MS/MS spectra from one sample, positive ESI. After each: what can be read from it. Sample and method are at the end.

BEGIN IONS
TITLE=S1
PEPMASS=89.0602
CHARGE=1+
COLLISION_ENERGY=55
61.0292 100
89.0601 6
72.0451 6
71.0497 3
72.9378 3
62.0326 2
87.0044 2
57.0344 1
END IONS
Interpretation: C4H9O2+; most likely C4H8O2 as [M+H]+. No structure assigned. (p = 0.76). Retention 308 s.
Peaks: 89.0601 = C4H9O2+ precursor | 61.0292 = C2H5O2+ (C2H4 lost)
Chance of each structure for C4H8O2 [M+H]+: Ethyl acetate, CCOC(C)=O 0.41 | 2-methoxy-3-methyloxirane, COC1OC1C 0.05 | 2-methyloxetan-2-ol, CC1(O)CCO1 0.04 | not listed 0.50

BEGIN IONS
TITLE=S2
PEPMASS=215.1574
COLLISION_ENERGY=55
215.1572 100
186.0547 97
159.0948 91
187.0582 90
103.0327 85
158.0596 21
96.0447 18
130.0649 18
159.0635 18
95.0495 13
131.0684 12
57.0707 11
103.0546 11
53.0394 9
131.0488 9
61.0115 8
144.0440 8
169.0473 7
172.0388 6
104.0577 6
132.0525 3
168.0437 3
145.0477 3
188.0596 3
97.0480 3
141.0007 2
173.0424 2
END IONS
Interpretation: The ion is C11H23N2S+. This scan alone may not settle the call. The spectrum may be mixed. Retention 309 s.

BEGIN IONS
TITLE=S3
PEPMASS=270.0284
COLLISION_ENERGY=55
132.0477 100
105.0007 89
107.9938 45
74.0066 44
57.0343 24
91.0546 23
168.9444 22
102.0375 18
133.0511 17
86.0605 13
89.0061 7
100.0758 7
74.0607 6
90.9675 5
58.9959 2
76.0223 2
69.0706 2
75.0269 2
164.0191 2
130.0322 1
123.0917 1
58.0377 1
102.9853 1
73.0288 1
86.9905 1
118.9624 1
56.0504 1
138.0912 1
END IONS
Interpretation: Small ions: 100.0758 C5H10NO+, 91.0546 C7H7+, 86.0605 C4H8NO+. No confident formula. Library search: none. Retention 316 s.

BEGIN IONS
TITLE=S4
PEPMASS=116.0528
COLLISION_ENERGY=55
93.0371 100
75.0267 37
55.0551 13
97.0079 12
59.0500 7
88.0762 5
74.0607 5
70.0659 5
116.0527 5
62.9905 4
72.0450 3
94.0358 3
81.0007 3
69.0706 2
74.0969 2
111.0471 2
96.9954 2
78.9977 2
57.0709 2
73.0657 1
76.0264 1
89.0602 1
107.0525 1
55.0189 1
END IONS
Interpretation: Ion formula probably C5H10NS+. Some main peaks are unassigned, so the spectrum may be mixed. Retention 320 s.

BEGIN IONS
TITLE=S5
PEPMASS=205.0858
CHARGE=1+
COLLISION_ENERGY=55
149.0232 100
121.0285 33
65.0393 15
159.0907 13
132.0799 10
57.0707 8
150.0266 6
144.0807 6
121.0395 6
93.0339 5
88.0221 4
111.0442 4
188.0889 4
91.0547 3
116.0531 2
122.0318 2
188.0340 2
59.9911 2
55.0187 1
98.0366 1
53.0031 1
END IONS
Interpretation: [M+H-H2O]+ of C12H14O4; probably Monobutyl phthalate, CCCCOC(=O)c1ccccc1C(=O)O or a near isomer. Likely class: Benzene and substituted derivatives. (p = 0.86). Retention 321 s.
Peaks: 149.0232 = C8H5O3+ (C4H8 lost) | 121.0285 = C7H5O2+ (C5H8O lost) | 93.0339 = C6H5O+ | 65.0393 = C5H5+ | 57.0707 = C4H9+
Chance of each structure for C12H14O4 [M+H-H2O]+: Monobutyl phthalate, CCCCOC(=O)c1ccccc1C(=O)O 0.35 | not listed 0.65

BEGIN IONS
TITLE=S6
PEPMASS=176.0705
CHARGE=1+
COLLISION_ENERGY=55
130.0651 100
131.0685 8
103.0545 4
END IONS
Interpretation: Likely Indole-3-acetic acid, O=C(O)Cc1c[nH]c2ccccc12 (C10H9NO2, [M+H]+). Likely class: Indoles and derivatives. (p = 0.71). Retention 323 s.
Peaks: 130.0651 = C9H8N+ indolylmethyl (quinolinium) | 103.0545 = C8H7+ (C2H3NO2 lost)
Chance of each structure for C10H9NO2 [M+H]+: Indole-3-acetic acid, O=C(O)Cc1c[nH]c2ccccc12 0.71 | not listed 0.29

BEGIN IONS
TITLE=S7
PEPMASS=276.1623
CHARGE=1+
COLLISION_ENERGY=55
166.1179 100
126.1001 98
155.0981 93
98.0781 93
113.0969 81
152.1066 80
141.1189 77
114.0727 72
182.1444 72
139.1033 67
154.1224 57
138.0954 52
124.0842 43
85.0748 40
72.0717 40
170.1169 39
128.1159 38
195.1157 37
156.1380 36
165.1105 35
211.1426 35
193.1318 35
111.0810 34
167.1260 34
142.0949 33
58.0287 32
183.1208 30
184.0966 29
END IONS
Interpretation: Small ions: 111.0810 C7H11O+, 58.0287 C2H4NO+. No confident formula. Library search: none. Retention 324 s.

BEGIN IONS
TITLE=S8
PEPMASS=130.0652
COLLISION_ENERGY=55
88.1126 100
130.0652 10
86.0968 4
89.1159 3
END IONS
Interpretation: The ion is C9H8N+. May be an in-source fragment. Some main peaks are unassigned, so the spectrum may be mixed. The spectrum may be mixed. Retention 324 s.

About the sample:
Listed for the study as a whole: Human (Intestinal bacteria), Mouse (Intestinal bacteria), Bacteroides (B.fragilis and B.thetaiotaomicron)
MS platform: Thermo Q-Exactive HF
Time: 24 h
Material: culture medium supernatant
Method: Fmoc-derivatization-LC-HRMS
Treatment: 13C-labelled inulin tracer
Study: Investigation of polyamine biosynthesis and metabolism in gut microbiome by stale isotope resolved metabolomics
